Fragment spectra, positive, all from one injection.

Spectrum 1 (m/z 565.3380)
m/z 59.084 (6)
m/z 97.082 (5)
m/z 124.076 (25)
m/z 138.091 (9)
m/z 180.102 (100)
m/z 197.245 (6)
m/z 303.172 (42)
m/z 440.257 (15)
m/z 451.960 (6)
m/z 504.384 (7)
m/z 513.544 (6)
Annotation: By mass alone: 138.091 C8H12NO+, 124.076 C7H10NO+. Retention 4.0 min.

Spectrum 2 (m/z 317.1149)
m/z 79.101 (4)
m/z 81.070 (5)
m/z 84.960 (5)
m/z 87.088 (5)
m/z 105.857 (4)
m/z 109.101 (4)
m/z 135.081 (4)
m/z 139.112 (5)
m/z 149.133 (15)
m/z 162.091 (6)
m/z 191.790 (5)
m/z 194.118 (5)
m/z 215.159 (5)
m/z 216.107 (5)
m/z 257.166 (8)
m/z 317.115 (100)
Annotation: The ion is C19H18NaO3+. Another ion of the same compound would help confirm this. Retention 4.1 min.

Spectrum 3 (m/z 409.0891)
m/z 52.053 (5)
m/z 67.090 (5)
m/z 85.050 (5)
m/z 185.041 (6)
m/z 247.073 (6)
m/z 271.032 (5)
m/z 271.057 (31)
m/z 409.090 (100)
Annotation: Tentative composition C20H18NaO8+. (p = 0.76). Retention 4.3 min.
Assigned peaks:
- 247.073 = C15H12NaO2+
- 271.057 = C13H12NaO5+
- 409.090 = precursor

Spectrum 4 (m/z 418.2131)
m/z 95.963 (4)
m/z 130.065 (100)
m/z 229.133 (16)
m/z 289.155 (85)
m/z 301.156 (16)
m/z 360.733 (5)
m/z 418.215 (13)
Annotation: C25H28N3O3+; most likely C25H27N3O3 as [M+H]+. No structure assigned. (p = 0.88). Retention 4.5 min.
Assigned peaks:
- 130.065 = C9H8N+
- 229.133 = C14H17N2O+
- 289.155 = C16H21N2O3+
- 418.215 = precursor

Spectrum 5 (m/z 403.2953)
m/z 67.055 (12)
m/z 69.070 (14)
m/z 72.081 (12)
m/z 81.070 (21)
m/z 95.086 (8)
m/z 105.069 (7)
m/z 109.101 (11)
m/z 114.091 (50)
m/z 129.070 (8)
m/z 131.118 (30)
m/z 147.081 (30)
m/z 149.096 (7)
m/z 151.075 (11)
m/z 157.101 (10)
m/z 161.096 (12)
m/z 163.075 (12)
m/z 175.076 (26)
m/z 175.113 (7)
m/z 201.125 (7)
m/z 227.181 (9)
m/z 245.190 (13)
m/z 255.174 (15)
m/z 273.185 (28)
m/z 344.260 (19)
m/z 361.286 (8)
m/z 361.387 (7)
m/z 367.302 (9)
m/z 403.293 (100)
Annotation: Tentative formulas, best first: C24H39N2O3+ (87% of fragment height). If right, neutral C24H38N2O3, [M+H]+. If C24H39N2O3+: fragments: 361.286 C22H37N2O2+, 273.185 C18H25O2+, 255.174 C18H23O+, 245.190 C17H25O+, 175.076 C11H11O2+, 163.075 C10H11O2+, 161.096 C11H13O+, 157.101 C12H13+, 151.075 C9H11O2+, 149.096 C10H13O+, 147.081 C10H11O+, 131.118 C6H15N2O+, 129.070 C10H9+, 114.091 C6H12NO+, 109.101 C8H13+, 105.069 C8H9+, 95.086 C7H11+, 81.070 C6H9+, 72.081 C4H10N+, 69.070 C5H9+, 67.055 C5H7+. Neutral losses: C2H2O to 361.286. Retention 4.5 min.

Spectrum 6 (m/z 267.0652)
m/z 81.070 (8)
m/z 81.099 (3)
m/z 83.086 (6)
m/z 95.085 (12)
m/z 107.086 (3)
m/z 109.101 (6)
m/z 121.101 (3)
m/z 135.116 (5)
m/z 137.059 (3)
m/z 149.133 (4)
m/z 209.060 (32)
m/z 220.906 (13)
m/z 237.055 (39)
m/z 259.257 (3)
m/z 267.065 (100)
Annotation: C16H11O4+; most likely C16H10O4 as [M+H]+. No structure assigned. (p = 0.80). Retention 4.8 min.
Assigned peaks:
- 209.060 = C14H9O2+
- 237.055 = C15H9O3+
- 267.065 = precursor

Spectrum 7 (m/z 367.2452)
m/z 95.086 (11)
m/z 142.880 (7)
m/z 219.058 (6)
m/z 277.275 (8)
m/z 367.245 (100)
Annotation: Tentative composition C19H36NaO5+. Another ion of the same compound would help confirm this. Retention 4.8 min.

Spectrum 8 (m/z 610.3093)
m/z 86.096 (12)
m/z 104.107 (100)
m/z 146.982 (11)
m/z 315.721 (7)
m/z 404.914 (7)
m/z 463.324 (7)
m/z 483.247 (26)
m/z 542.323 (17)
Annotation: By mass alone: 104.107 C5H14NO+, 86.096 C5H12N+. Retention 5.1 min.

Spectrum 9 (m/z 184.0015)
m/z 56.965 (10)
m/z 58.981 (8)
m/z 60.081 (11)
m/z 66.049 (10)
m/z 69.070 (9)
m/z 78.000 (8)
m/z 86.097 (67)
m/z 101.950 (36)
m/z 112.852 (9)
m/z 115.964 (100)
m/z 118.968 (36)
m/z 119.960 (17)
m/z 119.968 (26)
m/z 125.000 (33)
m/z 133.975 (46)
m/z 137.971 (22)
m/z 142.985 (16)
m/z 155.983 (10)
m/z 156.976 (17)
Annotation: Reads as inorganic or metal-containing ion. (p = 0.80). Retention 5.2 min.

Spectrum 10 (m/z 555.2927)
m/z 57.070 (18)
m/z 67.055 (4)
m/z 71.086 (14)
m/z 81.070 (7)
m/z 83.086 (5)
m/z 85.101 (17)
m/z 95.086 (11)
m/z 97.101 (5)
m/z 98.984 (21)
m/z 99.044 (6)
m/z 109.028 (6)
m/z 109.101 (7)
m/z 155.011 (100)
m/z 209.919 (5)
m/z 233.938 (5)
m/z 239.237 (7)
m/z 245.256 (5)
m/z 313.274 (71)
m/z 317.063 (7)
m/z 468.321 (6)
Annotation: Likely the lipid LPI 16:0 (C25H49O12P, [M+H-H2O]+). (p = 0.82). Retention 5.2 min.
Assigned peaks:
- 57.070 = C4H9+
- 71.086 = C5H11+
- 81.070 = C6H9+
- 83.086 = C6H11+
- 85.101 = C6H13+
- 95.086 = C7H11+
- 97.101 = C7H13+
- 98.984 = H4O4P+
- 99.044 = C5H7O2+
- 109.028 = C6H5O2+
- 109.101 = C8H13+
- 155.011 = C3H8O5P+
- 239.237 = C16H31O+
- 313.274 = C19H37O3+
- 317.063 = C9H18O10P+

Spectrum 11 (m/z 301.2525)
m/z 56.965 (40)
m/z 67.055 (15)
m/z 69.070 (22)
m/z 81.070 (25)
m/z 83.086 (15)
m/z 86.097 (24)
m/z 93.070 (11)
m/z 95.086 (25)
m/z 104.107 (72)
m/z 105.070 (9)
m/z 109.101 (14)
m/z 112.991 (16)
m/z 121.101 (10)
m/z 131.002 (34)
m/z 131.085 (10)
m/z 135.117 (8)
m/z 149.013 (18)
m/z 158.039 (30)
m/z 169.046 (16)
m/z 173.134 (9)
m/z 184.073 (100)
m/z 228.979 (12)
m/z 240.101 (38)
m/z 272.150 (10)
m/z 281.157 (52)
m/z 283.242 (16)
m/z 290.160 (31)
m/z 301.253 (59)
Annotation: Neutral losses: H2O to 283.242. By mass alone: 135.117 C10H15+, 131.085 C10H11+, 121.101 C9H13+, 109.101 C8H13+, 105.070 C8H9+, 95.086 C7H11+, 93.070 C7H9+, 86.097 C5H12N+, 83.086 C6H11+, 81.070 C6H9+, 69.070 C5H9+, 67.055 C5H7+. Retention 5.3 min.

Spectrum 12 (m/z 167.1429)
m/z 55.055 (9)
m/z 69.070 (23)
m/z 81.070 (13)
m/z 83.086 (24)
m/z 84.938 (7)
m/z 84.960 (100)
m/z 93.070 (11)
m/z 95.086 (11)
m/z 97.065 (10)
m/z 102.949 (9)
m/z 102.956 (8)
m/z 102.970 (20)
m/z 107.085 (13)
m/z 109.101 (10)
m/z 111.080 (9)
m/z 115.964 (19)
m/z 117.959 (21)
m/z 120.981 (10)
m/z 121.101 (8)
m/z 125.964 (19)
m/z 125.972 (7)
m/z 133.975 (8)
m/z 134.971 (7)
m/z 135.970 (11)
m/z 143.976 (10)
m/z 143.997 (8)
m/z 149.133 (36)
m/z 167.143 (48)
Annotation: The ion is C11H19O+. Some main peaks are unassigned, so the spectrum may be mixed. Retention 5.9 min.

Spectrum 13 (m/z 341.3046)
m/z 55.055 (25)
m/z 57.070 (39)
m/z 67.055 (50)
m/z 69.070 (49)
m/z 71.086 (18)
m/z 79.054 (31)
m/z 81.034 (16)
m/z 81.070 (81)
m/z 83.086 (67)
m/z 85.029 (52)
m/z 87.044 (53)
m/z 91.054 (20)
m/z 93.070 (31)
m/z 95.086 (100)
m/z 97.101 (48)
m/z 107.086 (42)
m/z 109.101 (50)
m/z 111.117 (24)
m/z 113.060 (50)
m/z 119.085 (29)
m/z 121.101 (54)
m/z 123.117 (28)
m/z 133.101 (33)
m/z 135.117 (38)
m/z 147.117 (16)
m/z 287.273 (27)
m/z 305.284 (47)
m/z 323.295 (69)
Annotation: C21H41O3+; most likely C21H40O3 as [M+H]+. No structure assigned. (p = 0.82). Retention 6.0 min.
Assigned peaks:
- 55.055 = C4H7+
- 57.070 = C4H9+
- 67.055 = C5H7+
- 69.070 = C5H9+
- 71.086 = C5H11+
- 79.054 = C6H7+
- 81.034 = C5H5O+
- 81.070 = C6H9+
- 83.086 = C6H11+
- 85.029 = C4H5O2+
- 87.044 = C4H7O2+
- 91.054 = C7H7+
- 93.070 = C7H9+
- 95.086 = C7H11+
- 97.101 = C7H13+
- 107.086 = C8H11+
- 109.101 = C8H13+
- 111.117 = C8H15+
- 113.060 = C6H9O2+
- 119.085 = C9H11+
- 121.101 = C9H13+
- 123.117 = C9H15+
- 133.101 = C10H13+
- 135.117 = C10H15+
- 147.117 = C11H15+
- 287.273 = C21H35+
- 305.284 = C21H37O+
- 323.295 = C21H39O2+

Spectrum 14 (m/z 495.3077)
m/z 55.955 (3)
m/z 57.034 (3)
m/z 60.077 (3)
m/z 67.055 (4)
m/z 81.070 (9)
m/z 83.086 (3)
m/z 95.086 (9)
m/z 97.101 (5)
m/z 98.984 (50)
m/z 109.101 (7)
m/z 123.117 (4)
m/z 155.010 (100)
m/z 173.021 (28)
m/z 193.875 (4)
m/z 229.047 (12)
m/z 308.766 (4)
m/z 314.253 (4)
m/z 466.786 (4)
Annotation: C24H48O8P+; most likely C24H47O8P as [M+H]+. No structure assigned. (p = 0.99). Retention 6.0 min.
Assigned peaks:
- 67.055 = C5H7+
- 81.070 = C6H9+
- 95.086 = C7H11+
- 97.101 = C7H13+
- 98.984 = H4O4P+
- 109.101 = C8H13+
- 155.010 = C3H8O5P+
- 173.021 = C3H10O6P+
- 229.047 = C6H14O7P+

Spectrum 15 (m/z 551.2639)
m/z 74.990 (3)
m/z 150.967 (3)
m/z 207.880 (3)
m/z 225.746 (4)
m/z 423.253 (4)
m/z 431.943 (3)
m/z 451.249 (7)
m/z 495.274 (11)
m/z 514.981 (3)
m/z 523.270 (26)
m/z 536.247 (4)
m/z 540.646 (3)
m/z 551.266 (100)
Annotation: Tentative formulas, best first: C32H39O8+ (48% of fragment height); C27H44NaO8S+ (60% of fragment height). If C32H39O8+: assigned ions: 523.270 C31H39O7+, 495.274 C30H39O6+, 451.249 C28H35O5+, 423.253 C27H35O4+. Neutral losses: CO to 523.270. Retention 6.1 min.

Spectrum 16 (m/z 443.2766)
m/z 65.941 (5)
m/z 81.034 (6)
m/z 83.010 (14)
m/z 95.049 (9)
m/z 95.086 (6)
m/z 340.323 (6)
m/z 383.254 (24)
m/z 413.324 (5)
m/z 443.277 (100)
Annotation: C25H40NaO5+; most likely C25H40O5 as [M+Na]+. No structure assigned. Retention 6.8 min.

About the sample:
Source: Homo sapiens
Acquired on: Q Exactive
This injection: time: 14 days after diet start; material: feces; clinical group: rheumatoid arthritis; treatment: Rox diet
Study: Pilot Data - Human Rheumatoid arthritis
